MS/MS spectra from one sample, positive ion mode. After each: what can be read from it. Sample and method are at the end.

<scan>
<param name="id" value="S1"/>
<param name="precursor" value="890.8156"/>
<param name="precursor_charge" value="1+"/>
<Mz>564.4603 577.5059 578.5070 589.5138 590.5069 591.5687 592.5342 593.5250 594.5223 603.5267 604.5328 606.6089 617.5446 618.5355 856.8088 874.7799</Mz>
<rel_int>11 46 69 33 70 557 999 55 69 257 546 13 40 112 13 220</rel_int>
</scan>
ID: Ion formula C56H108NO6+; adduct and structure open. tR 1698 s.

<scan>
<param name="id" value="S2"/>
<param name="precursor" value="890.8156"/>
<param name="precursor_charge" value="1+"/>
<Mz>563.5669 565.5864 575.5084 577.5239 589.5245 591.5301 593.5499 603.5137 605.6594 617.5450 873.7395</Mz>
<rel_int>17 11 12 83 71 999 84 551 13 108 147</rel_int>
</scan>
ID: Ion formula C56H108NO6+; adduct and structure open. tR 1698 s.

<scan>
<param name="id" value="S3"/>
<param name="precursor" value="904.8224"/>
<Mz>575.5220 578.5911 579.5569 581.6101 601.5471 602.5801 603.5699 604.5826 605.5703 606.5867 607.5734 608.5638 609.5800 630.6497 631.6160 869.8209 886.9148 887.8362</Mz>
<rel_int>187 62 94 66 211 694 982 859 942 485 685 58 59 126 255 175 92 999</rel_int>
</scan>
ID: Ion formula probably C57H108NO6+. The selected precursor is its M+2 isotope peak. tR 1700 s.

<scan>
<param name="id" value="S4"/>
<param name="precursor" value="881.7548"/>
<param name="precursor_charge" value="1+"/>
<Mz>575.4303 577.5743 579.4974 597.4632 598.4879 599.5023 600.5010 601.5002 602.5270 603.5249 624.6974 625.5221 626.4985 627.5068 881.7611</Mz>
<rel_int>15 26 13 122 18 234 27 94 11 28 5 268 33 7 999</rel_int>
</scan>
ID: Ion formula C55H102NaO6+; adduct and structure open. A better scan would help confirm this. tR 1701 s.

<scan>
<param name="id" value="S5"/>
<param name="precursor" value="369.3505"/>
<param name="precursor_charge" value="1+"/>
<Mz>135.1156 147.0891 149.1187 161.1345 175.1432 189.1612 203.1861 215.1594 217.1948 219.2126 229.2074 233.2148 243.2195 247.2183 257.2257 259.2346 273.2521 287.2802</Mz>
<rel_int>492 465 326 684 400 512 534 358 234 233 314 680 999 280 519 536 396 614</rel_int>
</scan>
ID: Ion formula probably C27H45+. A better scan would help confirm this. Some main peaks are unassigned, so the spectrum may be mixed. tR 1702 s.

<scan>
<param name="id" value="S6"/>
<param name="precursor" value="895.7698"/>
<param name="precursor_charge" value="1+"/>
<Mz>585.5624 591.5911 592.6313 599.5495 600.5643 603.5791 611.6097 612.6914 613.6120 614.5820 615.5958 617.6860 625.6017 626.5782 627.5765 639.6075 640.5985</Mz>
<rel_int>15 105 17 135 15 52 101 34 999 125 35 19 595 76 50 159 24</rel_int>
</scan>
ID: C56H104NaO6+; most likely C56H104O6 as [M+Na]+. No structure assigned. Class: Glycerolipids. A better scan would help confirm this. tR 1703 s.

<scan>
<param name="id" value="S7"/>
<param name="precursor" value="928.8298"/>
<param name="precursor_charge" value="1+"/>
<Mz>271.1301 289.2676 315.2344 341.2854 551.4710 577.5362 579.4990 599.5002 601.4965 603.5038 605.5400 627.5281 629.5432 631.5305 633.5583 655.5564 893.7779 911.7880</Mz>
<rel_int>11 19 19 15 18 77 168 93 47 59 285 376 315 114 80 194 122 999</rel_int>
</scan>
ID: Main product ions: 631.5305 C40H71O5+, 599.5002 C39H67O4+, 579.4990 C36H67O5+. Ion formula C59H110NO6+; adduct and structure open. tR 1703 s.

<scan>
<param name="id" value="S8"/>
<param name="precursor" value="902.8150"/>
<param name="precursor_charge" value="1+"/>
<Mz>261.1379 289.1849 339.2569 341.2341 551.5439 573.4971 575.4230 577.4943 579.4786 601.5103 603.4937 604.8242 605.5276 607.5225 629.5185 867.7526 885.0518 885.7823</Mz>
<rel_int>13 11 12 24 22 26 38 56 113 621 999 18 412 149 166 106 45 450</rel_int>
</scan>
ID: Ion formula C57H108NO6+; adduct and structure open. tR 1705 s.

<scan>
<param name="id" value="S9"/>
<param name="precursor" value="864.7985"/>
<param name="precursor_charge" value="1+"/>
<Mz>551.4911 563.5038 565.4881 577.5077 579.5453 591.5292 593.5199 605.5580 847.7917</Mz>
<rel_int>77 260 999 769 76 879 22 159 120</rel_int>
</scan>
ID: Ion formula probably C54H106NO6+. A better scan would help confirm this. tR 1706 s.

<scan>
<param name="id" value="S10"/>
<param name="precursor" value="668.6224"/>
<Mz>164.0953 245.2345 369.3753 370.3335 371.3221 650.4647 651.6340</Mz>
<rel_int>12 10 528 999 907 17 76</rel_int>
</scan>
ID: Ion formula probably C45H80NO2+. The selected precursor is its M+2 isotope peak. tR 1707 s.

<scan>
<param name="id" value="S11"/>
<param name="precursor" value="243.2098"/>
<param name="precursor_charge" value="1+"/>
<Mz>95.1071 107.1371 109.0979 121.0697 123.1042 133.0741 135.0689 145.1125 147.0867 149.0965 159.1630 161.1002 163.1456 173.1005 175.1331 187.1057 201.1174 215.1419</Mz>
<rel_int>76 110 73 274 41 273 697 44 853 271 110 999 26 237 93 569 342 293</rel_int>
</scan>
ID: Ion formula C18H27+; adduct and structure open. A better scan would help confirm this. Some main peaks are unassigned, so the spectrum may be mixed. tR 1709 s.

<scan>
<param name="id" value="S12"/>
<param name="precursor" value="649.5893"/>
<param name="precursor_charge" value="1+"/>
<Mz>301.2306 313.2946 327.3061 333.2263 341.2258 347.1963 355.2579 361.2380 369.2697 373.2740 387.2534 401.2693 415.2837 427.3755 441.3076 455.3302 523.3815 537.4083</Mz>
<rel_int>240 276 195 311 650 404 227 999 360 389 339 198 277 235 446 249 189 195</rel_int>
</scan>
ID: Ion formula probably C45H77O2+. A better scan would help confirm this. Some main peaks are unassigned, so the spectrum may be mixed. tR 1710 s.

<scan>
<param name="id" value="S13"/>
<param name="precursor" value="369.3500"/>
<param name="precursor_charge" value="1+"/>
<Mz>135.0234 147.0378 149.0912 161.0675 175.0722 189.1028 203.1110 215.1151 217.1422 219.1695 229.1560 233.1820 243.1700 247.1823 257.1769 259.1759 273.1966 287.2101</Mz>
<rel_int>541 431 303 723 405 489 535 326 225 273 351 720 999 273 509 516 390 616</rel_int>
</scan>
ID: Ion formula C27H45+; adduct and structure open. A better scan would help confirm this. Some main peaks are unassigned, so the spectrum may be mixed. tR 1713 s.

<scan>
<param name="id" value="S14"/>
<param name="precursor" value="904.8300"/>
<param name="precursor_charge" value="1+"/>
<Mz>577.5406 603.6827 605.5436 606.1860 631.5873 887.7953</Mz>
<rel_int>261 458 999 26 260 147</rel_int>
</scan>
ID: Ion formula probably C57H110NO6+. tR 1715 s.

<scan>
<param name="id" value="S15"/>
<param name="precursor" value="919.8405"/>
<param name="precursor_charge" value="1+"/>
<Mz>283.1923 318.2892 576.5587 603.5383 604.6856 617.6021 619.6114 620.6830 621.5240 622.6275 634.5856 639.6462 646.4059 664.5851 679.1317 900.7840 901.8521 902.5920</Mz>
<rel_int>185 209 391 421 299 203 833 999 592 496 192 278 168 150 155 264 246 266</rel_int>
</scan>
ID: Ion formula probably C57H111N2O6+. Another ion of the same compound would help confirm this. tR 1719 s.

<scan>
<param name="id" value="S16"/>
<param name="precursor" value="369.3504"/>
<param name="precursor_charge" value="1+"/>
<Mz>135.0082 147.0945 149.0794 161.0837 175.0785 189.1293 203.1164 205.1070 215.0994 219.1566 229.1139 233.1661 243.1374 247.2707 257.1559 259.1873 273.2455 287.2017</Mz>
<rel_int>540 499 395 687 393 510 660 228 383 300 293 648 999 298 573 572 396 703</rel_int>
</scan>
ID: Ion formula probably C27H45+. A better scan would help confirm this. Some main peaks are unassigned, so the spectrum may be mixed. tR 1723 s.

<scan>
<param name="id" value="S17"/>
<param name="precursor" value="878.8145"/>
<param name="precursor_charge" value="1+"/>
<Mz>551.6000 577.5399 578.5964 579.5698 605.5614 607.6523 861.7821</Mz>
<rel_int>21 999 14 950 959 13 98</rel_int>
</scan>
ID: Ion formula C55H108NO6+; adduct and structure open. Class: Glycerolipids. A better scan would help confirm this. tR 1725 s.

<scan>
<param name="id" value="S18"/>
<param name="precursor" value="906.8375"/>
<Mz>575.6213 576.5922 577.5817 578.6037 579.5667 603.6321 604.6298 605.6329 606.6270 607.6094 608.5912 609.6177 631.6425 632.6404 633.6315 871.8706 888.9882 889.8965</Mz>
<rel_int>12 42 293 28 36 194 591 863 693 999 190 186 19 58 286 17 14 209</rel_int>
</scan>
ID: Ion formula probably C57H110NO6+. The selected precursor is its M+2 isotope peak. tR 1725 s.

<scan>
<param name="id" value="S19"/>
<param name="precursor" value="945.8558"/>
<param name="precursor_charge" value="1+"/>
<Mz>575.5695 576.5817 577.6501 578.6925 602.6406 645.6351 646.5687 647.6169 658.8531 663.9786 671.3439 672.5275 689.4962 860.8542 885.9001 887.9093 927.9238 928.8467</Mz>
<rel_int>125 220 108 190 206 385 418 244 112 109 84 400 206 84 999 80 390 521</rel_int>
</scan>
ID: Ion formula probably C59H113N2O6+. Another ion of the same compound would help confirm this. tR 1726 s.

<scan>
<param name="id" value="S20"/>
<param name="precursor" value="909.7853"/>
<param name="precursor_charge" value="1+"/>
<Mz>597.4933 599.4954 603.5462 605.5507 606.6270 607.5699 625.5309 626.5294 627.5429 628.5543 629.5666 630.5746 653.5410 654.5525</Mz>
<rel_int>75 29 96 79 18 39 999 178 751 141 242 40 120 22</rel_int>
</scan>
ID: Ion formula C57H106NaO6+; adduct and structure open. A better scan would help confirm this. tR 1727 s.

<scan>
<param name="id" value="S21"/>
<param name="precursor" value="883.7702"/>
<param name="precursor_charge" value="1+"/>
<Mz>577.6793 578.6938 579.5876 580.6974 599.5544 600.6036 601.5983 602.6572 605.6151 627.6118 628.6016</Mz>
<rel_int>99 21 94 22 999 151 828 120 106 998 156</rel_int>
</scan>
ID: Ion formula C55H104NaO6+; adduct and structure open. A better scan would help confirm this. tR 1727 s.

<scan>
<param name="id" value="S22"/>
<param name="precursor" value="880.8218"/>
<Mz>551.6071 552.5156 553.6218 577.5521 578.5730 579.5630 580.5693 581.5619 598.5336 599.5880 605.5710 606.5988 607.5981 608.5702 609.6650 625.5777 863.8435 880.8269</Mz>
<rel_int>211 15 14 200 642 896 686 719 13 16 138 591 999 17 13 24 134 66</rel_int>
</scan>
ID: Ion formula probably C55H108NO6+. The selected precursor is its M+2 isotope peak. tR 1727 s.

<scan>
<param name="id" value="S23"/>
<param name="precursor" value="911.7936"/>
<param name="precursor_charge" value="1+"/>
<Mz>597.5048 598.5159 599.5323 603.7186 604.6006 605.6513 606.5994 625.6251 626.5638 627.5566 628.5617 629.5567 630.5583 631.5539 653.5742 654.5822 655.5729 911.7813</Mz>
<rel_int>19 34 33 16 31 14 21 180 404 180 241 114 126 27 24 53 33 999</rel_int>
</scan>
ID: Ion formula probably C57H106NaO6+. tR 1730 s.

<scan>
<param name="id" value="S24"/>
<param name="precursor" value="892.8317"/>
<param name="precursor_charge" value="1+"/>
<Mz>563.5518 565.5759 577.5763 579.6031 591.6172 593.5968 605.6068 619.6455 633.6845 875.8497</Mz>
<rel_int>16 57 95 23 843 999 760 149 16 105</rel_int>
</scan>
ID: Ion formula C56H110NO6+; adduct and structure open. A better scan would help confirm this. tR 1730 s.

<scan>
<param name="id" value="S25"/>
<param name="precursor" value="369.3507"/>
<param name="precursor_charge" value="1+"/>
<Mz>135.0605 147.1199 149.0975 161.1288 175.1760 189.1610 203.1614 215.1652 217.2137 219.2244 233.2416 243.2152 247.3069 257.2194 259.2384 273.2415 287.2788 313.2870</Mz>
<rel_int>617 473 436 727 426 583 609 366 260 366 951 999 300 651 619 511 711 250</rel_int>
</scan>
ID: Ion formula probably C27H45+. A better scan would help confirm this. Some main peaks are unassigned, so the spectrum may be mixed. tR 1731 s.

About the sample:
Organism: Homo sapiens
Instrument: LTQ Velos ETD
Sample: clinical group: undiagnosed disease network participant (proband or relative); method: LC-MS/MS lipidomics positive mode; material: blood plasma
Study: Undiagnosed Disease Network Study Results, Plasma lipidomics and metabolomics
